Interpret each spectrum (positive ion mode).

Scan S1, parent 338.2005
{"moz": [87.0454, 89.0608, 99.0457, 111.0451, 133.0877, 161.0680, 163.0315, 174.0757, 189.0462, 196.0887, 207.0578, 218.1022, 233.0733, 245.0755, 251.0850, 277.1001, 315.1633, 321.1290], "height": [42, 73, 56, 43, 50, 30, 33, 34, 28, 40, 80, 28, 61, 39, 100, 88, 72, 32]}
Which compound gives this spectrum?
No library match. Formula: undetermined. Small ions: 99.0457 C5H7O2+, 89.0608 C4H9O2+, 87.0454 C4H7O2+. RT 3.4 min.

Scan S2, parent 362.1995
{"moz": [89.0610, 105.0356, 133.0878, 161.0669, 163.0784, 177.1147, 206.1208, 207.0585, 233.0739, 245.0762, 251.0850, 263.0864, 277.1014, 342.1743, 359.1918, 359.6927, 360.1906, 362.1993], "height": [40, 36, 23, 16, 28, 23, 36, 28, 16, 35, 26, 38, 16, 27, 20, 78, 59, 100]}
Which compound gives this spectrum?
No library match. Formula: undetermined. Small ions: 89.0610 C4H9O2+. RT 3.5 min.

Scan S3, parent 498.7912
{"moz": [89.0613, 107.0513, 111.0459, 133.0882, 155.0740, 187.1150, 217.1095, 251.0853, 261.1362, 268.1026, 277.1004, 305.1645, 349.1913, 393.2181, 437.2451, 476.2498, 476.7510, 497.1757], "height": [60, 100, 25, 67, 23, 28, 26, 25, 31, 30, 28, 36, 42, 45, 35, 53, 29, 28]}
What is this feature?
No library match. Formula: undetermined. Small ions: 111.0459 C6H7O2+, 89.0613 C4H9O2+. RT 3.6 min.

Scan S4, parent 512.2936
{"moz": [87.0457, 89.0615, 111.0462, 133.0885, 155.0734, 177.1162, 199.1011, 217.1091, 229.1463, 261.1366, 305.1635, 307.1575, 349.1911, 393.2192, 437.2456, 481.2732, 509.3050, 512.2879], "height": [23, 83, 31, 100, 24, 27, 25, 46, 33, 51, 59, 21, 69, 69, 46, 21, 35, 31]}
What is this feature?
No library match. Formula: undetermined. Small ions: 89.0615 C4H9O2+, 87.0457 C4H7O2+. RT 3.6 min.

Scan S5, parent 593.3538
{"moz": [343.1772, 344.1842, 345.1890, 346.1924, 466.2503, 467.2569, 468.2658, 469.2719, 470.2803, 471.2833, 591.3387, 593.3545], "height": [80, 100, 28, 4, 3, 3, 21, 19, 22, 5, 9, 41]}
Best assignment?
Best ion formula, uncertain: C30H49N4O8+. This ion alone may not settle the call. RT 4.1 min.
Peak assignments: 593.3545: C30H49N4O8+ (precursor); 470.2803: C24H40NO8+; 469.2719: C27H37N2O5+; 468.2658: C23H38N3O7+

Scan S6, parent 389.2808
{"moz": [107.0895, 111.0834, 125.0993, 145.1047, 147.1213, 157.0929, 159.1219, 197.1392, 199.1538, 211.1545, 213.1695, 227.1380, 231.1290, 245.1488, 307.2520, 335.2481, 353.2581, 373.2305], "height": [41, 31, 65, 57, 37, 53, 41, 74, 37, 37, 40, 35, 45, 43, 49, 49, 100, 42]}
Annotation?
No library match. Formula: undetermined. Losses from the precursor: 2 H2O to 353.2581, 3 H2O to 335.2481. RT 4.4 min.

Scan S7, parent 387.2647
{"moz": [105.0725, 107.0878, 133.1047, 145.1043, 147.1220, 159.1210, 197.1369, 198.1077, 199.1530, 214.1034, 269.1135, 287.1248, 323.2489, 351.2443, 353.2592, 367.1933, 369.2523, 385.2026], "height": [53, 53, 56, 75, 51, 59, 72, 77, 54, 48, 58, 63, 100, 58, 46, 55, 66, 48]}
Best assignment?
Best ion formula, uncertain: C23H35N2O3+. Much of the strong signal is not assigned to this ion. RT 4.5 min.

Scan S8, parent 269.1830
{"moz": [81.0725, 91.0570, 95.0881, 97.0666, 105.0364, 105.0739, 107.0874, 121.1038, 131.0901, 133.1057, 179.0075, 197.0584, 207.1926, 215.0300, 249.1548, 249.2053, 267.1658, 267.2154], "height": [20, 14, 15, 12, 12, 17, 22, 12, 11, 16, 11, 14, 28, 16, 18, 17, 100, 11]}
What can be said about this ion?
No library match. Formula: undetermined. RT 4.5 min.

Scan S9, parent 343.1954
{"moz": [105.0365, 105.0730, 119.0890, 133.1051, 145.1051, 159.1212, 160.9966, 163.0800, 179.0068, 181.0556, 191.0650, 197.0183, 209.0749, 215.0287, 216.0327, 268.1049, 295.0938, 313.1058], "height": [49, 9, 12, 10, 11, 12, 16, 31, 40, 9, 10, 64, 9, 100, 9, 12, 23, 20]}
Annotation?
Best ion formula, uncertain: C18H28N2NaO3+. This ion alone may not settle the call. Much of the strong signal is not assigned to this ion. RT 4.6 min.

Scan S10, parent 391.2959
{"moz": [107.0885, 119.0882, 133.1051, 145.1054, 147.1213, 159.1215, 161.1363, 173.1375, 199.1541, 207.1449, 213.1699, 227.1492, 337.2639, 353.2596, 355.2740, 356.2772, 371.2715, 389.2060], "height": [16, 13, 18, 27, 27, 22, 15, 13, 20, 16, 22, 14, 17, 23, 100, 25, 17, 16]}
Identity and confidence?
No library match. Formula: undetermined. Losses from the precursor: 2 H2O to 355.2740, 3 H2O to 337.2639. RT 4.6 min.

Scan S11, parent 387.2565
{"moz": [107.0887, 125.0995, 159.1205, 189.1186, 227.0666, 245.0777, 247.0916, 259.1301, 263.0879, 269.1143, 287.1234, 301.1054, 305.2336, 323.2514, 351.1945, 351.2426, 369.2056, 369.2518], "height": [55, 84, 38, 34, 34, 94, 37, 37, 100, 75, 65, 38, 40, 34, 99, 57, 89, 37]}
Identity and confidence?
Best ion formula, uncertain: C24H35O4+. A better scan would help confirm this. Much of the strong signal is not assigned to this ion. RT 4.6 min.

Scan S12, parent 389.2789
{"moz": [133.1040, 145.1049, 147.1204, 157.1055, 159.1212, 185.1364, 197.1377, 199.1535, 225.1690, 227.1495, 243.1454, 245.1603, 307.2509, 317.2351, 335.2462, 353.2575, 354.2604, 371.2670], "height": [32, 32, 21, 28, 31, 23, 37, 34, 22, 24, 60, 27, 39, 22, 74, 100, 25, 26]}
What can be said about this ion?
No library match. Formula: undetermined. Losses from the precursor: H2O to 371.2670, 2 H2O to 353.2575, 3 H2O to 335.2462. RT 4.9 min.

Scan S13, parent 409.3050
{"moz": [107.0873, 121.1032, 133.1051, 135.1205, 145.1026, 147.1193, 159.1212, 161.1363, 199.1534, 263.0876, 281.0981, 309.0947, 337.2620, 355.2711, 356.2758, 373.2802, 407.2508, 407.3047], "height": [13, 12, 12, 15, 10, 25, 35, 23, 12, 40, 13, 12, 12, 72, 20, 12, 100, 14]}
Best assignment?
Best ion formula, uncertain: C23H41N2O4+. This ion alone may not settle the call. Much of the strong signal is not assigned to this ion. RT 5.1 min.

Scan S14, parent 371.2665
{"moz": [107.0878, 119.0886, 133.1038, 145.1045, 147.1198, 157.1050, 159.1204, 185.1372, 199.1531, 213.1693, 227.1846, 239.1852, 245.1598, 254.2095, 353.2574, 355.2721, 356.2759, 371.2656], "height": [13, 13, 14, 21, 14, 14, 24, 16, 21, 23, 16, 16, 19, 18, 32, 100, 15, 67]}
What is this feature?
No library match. Candidate ion formulas, none certain: C18H35N4O4+ 0.14. Losses from the precursor: H2O to 353.2574. RT 5.1 min.

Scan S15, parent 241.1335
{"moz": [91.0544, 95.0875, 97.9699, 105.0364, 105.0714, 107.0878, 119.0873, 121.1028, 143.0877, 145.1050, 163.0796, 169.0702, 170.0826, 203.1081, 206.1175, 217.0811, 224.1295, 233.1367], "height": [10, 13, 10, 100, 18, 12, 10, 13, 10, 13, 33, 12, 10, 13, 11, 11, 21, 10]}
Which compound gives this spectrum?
Best ion formula, uncertain: C15H17N2O+. Much of the strong signal is not assigned to this ion. RT 5.2 min.

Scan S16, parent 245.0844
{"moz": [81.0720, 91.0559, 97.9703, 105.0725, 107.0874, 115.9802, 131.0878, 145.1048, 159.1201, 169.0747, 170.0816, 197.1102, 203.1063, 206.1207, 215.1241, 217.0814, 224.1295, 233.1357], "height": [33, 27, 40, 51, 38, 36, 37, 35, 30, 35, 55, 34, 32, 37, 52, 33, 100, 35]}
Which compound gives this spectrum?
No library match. Formula: undetermined. Small ions: 107.0874 C8H11+. RT 5.2 min.

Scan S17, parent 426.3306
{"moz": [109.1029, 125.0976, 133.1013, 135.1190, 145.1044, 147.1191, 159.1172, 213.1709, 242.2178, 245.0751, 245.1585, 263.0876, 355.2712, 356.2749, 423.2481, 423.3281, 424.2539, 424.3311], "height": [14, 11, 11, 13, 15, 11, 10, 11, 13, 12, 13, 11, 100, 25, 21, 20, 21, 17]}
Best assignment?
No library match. Formula: undetermined. Small ions: 109.1029 C8H13+. RT 5.2 min.

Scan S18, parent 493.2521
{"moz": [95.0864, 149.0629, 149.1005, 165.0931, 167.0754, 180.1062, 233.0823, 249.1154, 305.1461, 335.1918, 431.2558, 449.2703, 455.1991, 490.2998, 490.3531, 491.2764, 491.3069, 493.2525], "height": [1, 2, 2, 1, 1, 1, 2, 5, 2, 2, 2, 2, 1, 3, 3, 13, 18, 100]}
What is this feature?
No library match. Formula: undetermined. Small ions: 95.0864 C7H11+. RT 5.3 min.

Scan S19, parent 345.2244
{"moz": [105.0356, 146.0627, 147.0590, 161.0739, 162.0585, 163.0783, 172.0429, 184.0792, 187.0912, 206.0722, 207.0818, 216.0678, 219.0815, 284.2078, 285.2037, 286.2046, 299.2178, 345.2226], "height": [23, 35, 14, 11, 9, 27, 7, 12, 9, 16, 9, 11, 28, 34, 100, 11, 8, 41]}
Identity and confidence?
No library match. Formula: undetermined. Losses from the precursor: C2H4O2 to 285.2037. RT 5.3 min.

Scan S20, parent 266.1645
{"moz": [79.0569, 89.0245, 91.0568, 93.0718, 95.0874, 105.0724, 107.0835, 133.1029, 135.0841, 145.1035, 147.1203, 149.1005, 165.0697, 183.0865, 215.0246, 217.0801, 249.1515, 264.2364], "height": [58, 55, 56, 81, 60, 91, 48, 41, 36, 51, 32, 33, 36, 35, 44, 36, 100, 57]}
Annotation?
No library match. Formula: undetermined. Small ions: 95.0874 C7H11+, 93.0718 C7H9+. RT 5.4 min.

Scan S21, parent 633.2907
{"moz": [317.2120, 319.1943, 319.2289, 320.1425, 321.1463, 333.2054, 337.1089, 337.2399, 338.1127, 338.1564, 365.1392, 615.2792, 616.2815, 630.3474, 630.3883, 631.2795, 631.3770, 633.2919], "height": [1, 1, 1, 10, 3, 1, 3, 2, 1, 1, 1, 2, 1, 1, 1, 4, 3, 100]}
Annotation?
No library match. Candidate ion formulas, none certain: C33H45O12+ 0.59; C26H50O15P+ 0.27; C31H46NaO12+ 0.11. The first would be C33H44O12 as [M+H]+. Under C33H45O12+: assigned ions: 615.2792 C33H43O11+, 365.1392 C22H21O5+, 337.2399 C20H33O4+, 337.1089 C20H17O5+, 333.2054 C20H29O4+, 319.2289 C20H31O3+, 319.1943 C19H27O4+, 317.2120 C20H29O3+. Losses from the precursor: H2O to 615.2792. RT 6.3 min.

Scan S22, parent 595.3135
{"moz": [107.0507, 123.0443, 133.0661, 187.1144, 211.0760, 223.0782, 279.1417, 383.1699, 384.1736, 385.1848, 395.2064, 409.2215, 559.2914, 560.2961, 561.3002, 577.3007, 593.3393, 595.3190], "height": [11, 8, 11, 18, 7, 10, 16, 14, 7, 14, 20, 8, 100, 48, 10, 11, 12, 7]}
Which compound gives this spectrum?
Best ion formula, uncertain: C38H43O6+. RT 6.5 min.
Peak assignments: 577.3007: C38H41O5+ (loss of H2O); 559.2914: C38H39O4+ (loss of 2 H2O); 409.2215: C29H29O2+; 385.1848: C26H25O3+; 223.0782: C15H11O2+; 211.0760: C14H11O2+; 133.0661: C9H9O+; 123.0443: C7H7O2+; 107.0507: C7H7O+

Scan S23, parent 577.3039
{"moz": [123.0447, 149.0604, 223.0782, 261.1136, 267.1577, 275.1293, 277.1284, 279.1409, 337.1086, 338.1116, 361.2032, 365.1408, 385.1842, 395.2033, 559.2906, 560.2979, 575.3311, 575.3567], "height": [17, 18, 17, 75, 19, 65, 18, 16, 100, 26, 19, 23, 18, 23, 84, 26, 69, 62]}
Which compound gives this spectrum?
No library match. Candidate ion formulas, none certain: C32H41N4O6+ 0.16. Losses from the precursor: H2O to 559.2906. RT 6.5 min.

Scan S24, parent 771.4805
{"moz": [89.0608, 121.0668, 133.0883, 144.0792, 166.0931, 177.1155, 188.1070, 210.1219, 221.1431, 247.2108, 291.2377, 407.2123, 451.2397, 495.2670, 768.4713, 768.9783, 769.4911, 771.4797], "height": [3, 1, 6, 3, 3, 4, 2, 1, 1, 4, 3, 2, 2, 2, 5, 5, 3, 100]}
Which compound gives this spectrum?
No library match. Formula: undetermined. Small ions: 89.0608 C4H9O2+. RT 6.9 min.

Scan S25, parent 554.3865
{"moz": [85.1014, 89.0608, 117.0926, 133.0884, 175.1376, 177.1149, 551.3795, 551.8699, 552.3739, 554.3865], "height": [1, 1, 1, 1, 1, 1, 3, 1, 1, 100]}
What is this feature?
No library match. Formula: undetermined. Small ions: 89.0608 C4H9O2+, 85.1014 C6H13+. RT 7.9 min.

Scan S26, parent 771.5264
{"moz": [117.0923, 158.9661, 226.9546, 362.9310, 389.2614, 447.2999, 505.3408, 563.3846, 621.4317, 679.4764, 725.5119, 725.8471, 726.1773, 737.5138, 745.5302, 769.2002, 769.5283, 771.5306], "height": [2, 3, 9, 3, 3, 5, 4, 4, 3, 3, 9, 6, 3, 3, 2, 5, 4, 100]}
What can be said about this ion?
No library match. Formula: undetermined. RT 9.7 min.

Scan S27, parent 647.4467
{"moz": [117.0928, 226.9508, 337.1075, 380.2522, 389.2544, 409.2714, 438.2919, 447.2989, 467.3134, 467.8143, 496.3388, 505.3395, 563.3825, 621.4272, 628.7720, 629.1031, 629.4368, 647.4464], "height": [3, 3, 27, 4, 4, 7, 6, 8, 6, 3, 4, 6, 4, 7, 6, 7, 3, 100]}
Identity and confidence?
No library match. Formula: undetermined. Losses from the precursor: H2O to 629.4368. Small ions: 117.0928 C6H13O2+. RT 10.9 min.

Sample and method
Source: Homo sapiens
Mass spectrometer: impact
Study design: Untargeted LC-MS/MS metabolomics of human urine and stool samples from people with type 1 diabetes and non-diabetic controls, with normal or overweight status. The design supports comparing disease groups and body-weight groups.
Material: Urine
Method: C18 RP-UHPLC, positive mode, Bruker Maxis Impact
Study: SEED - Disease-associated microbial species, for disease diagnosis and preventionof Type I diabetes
